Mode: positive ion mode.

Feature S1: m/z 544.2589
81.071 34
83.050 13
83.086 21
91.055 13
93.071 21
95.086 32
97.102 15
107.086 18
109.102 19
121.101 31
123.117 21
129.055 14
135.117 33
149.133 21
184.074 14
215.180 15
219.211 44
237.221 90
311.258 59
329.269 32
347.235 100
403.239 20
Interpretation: Small ions: 149.133 C11H17+, 135.117 C10H15+, 129.055 C6H9O3+, 123.117 C9H15+, 121.101 C9H13+, 109.102 C8H13+, 107.086 C8H11+, 97.102 C7H13+, 95.086 C7H11+, 93.071 C7H9+, 91.055 C7H7+, 83.086 C6H11+, 83.050 C5H7O+, 81.071 C6H9+. Eluted at 10.3 min.

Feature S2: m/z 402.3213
83.050 29 C5H7O+
85.102 5 C6H13+
87.045 5 C4H7O2+
89.060 17
97.065 49 C6H9O+
107.071 16 C4H11O3+
107.086 5 C8H11+
111.044 100 C6H7O2+
125.060 75 C7H9O2+
125.096 6 C8H13O+
311.294 9
312.286 5
346.248 9
Interpretation: Tentative composition C22H44NO5+. A better scan would help confirm this. Estimated probability 0.82. Eluted at 11.3 min.

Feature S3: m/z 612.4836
77.966 4
85.029 89 C4H5O2+
85.102 6 C6H13+
89.060 8
99.045 5 C5H7O2+
128.047 5
151.096 6 C6H15O4+
161.097 7 C11H13O+
169.916 4
175.112 18 C12H15O+
176.115 4
203.107 6 C13H15O2+
221.117 100 C13H17O3+
265.144 6 C15H21O4+
277.179 7
310.355 4
319.284 8
321.206 90 C19H29O4+
365.239 4
396.419 5
427.269 7 C23H39O7+
602.854 5
Interpretation: Ion C35H66NO7+, likely [M+NH4]+ of C35H62O7; structure open. Estimated probability 0.81. Eluted at 12.1 min.

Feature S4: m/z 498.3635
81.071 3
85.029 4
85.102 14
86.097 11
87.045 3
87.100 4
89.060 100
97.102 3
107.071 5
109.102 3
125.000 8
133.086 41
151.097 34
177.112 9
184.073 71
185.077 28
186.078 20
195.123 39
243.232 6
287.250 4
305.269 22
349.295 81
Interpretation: Small ions: 133.086 C6H13O3+, 107.071 C4H11O3+, 89.060 C4H9O2+, 86.097 C5H12N+, 85.102 C6H13+. Commonly read as 133.086 (polyethylene glycol unit), 89.060 (polyethylene glycol unit), though other structures fit. Eluted at 10.1 min.

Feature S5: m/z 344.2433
76.040 93 C2H6NO2+
81.070 73 C6H9+
93.070 30 C7H9+
95.086 96 C7H11+
107.086 31 C8H11+
109.102 82 C8H13+
121.101 37 C9H13+
123.117 25 C9H15+
135.117 32 C10H15+
159.117 25 C12H15+
215.180 39 C16H23+
233.190 45 C16H25O+
251.201 100 C16H27O2+
263.128 48
280.227 31 C17H30NO2+
281.138 42
291.121 31
308.220 34
308.257 39
309.133 73
326.233 57 C18H32NO4+
327.143 42
Interpretation: Ion C18H34NO5+, likely [M+H]+ of C18H33NO5; structure open. Likely class: Carboxylic acids and derivatives. Estimated probability 0.88. Eluted at 5.4 min.
Ranked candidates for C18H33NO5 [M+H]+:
  O=C(O)CNC(=O)CCCCCCCCC(=O)CCCCCCO (in silico): 0.12
  16-(carboxymethylamino)-16-oxohexadecanoic acid, O=C(O)CCCCCCCCCCCCCCC(=O)NCC(=O)O (in silico): 0.03
  other: 0.85

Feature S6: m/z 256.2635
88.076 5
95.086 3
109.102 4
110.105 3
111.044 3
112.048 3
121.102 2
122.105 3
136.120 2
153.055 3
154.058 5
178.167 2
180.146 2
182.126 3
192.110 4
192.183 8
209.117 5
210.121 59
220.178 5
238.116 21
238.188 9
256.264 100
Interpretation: Tentative composition C16H34NO+. Possibly formed in the source. Eluted at 9.2 min.

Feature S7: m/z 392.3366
83.086 6 C6H11+
85.102 15 C6H13+
88.076 7 C4H10NO+
89.060 100
93.071 6 C7H9+
95.086 9 C7H11+
97.102 5 C7H13+
98.985 21
105.070 5 C8H9+
107.071 10 C4H11O3+
115.039 6 C5H7O3+
121.102 9 C9H13+
133.086 47
149.024 43
150.027 16
151.097 6 C6H15O4+
155.010 29
177.113 11
195.123 68 C8H19O5+
238.226 6
349.295 35 C19H41O5+
351.140 11
Interpretation: Tentative composition C21H46NO5+. Estimated probability 0.51. Eluted at 10.7 min.

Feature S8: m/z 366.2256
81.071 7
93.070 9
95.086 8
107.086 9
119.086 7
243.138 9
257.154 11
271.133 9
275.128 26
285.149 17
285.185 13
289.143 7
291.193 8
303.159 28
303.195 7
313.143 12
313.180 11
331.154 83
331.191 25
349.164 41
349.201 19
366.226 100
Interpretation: The ion is C18H33NNaO5+. This ion alone may not settle the call. Eluted at 7.8 min.

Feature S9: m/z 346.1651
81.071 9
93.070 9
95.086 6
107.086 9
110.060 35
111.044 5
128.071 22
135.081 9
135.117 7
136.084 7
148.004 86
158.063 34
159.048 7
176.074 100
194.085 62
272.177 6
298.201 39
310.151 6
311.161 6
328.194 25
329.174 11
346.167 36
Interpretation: Tentative composition C19H24NO5+. The call may need more than this one scan. Some main peaks are unassigned, so the spectrum may be mixed. Eluted at 8.1 min.

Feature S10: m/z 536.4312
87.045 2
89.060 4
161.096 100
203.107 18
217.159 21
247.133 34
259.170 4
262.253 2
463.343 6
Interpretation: Tentative formulas, best first: C32H58NO5+ 0.88. If C32H58NO5+: fragment formulas: 463.343 C28H47O5+, 259.170 C17H23O2+, 247.133 C15H19O3+, 217.159 C15H21O+, 203.107 C13H15O2+, 161.096 C11H13O+. Eluted at 12.8 min.

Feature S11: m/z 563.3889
105.070 16 C8H9+
119.086 24 C9H11+
133.101 100 C10H13+
143.086 21 C11H11+
145.101 33 C11H13+
157.101 50 C12H13+
159.117 18 C12H15+
165.092 17 C10H13O2+
169.102 18 C13H13+
171.117 33 C13H15+
173.133 41 C13H17+
183.117 18 C14H15+
199.148 16 C15H19+
203.143 27 C14H19O+
209.133 21 C16H17+
221.133 15 C17H17+
221.154 31 C14H21O2+
259.170 32 C17H23O2+
263.181 16 C20H23+
427.211 25
471.326 71 C33H43O2+
563.387 36 C40H51O2+ precursor
Interpretation: Ion C40H51O2+, likely [M+H]+ of C40H50O2; structure open. Likely class: Prenol lipids. Estimated probability 0.79. Eluted at 12.2 min.

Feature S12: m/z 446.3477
79.055 9 C6H7+
81.034 3
85.102 8 C6H13+
87.045 7 C4H7O2+
89.060 26
95.086 4 C7H11+
97.065 100 C6H9O+
97.101 3
107.070 3
109.065 3
111.044 7 C6H7O2+
120.970 2
125.060 94 C7H9O2+
131.071 2
133.086 7
141.091 4
151.097 18 C6H15O4+
155.070 5 C8H11O3+
169.087 10 C9H13O3+
305.269 6 C17H37O4+
311.176 6
313.126 2
Interpretation: Ion C24H48NO6+, likely [M+NH4]+ of C24H44O6; structure open. Estimated probability 0.89. Eluted at 11.2 min.

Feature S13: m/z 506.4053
81.071 14 C6H9+
85.065 10 C5H9O+
85.102 10 C6H13+
89.060 27
93.070 9 C7H9+
95.086 10 C7H11+
97.102 7 C7H13+
107.086 13 C8H11+
109.065 10 C7H9O+
121.101 10 C9H13+
125.096 14 C8H13O+
133.086 14
135.080 8 C9H11O+
147.081 8 C10H11O+
150.104 8
153.091 10 C9H13O2+
229.143 100 C12H21O4+
335.186 10
355.728 7
407.337 12 C22H47O6+
447.782 7
470.383 16
Interpretation: Ion C27H56NO7+, likely [M+NH4]+ of C27H52O7; structure open. A better scan would help confirm this. Estimated probability 0.92. Eluted at 11.5 min.

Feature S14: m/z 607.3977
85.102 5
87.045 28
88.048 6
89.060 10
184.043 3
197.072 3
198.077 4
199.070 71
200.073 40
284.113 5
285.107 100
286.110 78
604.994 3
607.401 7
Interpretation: Small ions: 89.060 C4H9O2+, 87.045 C4H7O2+, 85.102 C6H13+. Eluted at 11.7 min.

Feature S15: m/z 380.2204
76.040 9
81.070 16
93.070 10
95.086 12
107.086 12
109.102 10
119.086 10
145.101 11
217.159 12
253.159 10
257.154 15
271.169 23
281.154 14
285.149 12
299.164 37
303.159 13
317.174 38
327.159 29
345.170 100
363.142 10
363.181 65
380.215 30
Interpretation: Small ions: 145.101 C11H13+, 119.086 C9H11+, 109.102 C8H13+, 107.086 C8H11+, 95.086 C7H11+, 93.070 C7H9+, 81.070 C6H9+, 76.040 C2H6NO2+. Eluted at 7.7 min.

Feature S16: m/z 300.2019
85.029 11 C4H5O2+
86.097 5
89.060 100 C4H9O2+ from *CCOCCO
97.029 15 C5H5O2+
103.039 4 C4H7O3+
104.107 7
115.039 9 C5H7O3+
127.040 4 C6H7O3+
133.050 9 C5H9O4+
133.086 58 C6H13O3+ from *CCOCCOCCO
159.083 5
177.112 17
184.073 8
229.070 4
236.092 5
239.150 5 C10H23O6+ from *OCCOCCOCCOCCOCCO
240.159 6
264.087 4
265.092 5
282.098 11
283.081 6
283.175 46 C12H27O7+
Interpretation: [M+NH4]+ of C12H26O7, probably Hexaethylene glycol, OCCOCCOCCOCCOCCOCCO. Estimated probability 0.90. Eluted at 0.7 min.
Ranked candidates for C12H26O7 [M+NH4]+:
  Hexaethylene glycol, OCCOCCOCCOCCOCCOCCO: 0.90
  other: 0.10

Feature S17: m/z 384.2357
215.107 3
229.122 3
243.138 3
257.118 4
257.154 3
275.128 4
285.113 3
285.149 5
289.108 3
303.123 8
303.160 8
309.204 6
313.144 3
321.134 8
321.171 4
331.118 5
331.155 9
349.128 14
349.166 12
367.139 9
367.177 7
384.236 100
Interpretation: The ion is C18H35NNaO6+. This ion alone may not settle the call. Eluted at 5.4 min.

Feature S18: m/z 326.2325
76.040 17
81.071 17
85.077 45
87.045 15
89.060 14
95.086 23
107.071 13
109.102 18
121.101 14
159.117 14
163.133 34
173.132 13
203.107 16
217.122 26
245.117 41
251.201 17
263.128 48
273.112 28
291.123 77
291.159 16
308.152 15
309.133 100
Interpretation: Tentative composition C18H32NO4+. Some main peaks are unassigned, so the spectrum may be mixed. Eluted at 5.3 min.

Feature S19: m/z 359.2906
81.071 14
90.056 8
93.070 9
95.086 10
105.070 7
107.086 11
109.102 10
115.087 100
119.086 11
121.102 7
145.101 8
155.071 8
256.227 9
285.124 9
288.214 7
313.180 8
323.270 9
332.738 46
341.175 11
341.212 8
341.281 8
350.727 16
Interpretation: Small ions: 155.071 C8H11O3+, 145.101 C11H13+, 121.102 C9H13+, 119.086 C9H11+, 115.087 C5H11N2O+, 109.102 C8H13+, 107.086 C8H11+, 105.070 C8H9+, 95.086 C7H11+, 93.070 C7H9+, 90.056 C3H8NO2+, 81.071 C6H9+. Eluted at 8.4 min.

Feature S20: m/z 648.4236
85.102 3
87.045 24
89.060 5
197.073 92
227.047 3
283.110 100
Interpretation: Tentative formulas, best first: C33H63NO9P+ 0.85. Top candidate: [M+H]+ of C33H62NO9P. If C33H63NO9P+: fragments: 283.110 C14H20O4P+, 87.045 C4H7O2+. Eluted at 11.6 min.

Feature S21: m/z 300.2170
75.092 23
76.040 67 C2H6NO2+
81.071 100 C6H9+
93.071 18 C7H9+
95.086 57 C7H11+
107.086 28 C8H11+
109.102 37 C8H13+
112.113 24 C7H14N+
119.086 23 C9H11+
121.101 20 C9H13+
123.117 16 C9H15+
133.101 29 C10H13+
137.133 17 C10H17+
147.117 21 C11H15+
189.164 49 C14H21+
205.122 16 C13H17O2+
207.174 29 C14H23O+
229.228 20
237.149 14 C14H21O3+
265.144 16
282.208 32
283.108 17
Interpretation: A weak lead: FA 14:1;O amide of glycine, C16H29NO4, [M+H]+. Estimated probability 0.53. Eluted at 8.5 min.

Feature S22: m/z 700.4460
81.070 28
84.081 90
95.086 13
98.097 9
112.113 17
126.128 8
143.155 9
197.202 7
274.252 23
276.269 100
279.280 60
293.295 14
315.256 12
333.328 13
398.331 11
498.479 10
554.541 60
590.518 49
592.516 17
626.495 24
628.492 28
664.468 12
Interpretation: Small ions: 143.155 C8H19N2+, 126.128 C8H16N+, 112.113 C7H14N+, 98.097 C6H12N+, 95.086 C7H11+, 84.081 C5H10N+, 81.070 C6H9+. Commonly read as 84.081 (lysine or pipecolate immonium), though other structures fit. Eluted at 13.1 min.

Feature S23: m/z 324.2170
76.040 44 C2H6NO2+
81.071 80 C6H9+
84.082 35 C5H10N+
93.070 44 C7H9+
95.050 54 C6H7O+
95.086 73 C7H11+
107.086 50 C8H11+
109.102 36 C8H13+
119.086 39 C9H11+
121.102 47 C9H13+
126.022 90
133.101 39 C10H13+
147.117 41 C11H15+
189.113 56 C9H17O4+
247.169 40 C16H23O2+
249.185 85 C16H25O2+
261.149 43 C16H21O3+
261.186 47 C17H25O2+
289.144 41
289.180 84 C18H25O3+
307.154 83
307.191 100 C18H27O4+
Interpretation: Tentative composition C18H30NO4+. Estimated probability 0.82. Eluted at 8.2 min.

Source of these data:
Source given for the study: environmental samples
Instrument: Q Exactive
Preparation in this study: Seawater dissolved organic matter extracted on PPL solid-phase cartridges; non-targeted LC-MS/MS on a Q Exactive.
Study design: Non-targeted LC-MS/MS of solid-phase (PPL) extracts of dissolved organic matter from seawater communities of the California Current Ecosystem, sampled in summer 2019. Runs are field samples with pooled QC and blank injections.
Extract: PPL solid-phase extraction
Material: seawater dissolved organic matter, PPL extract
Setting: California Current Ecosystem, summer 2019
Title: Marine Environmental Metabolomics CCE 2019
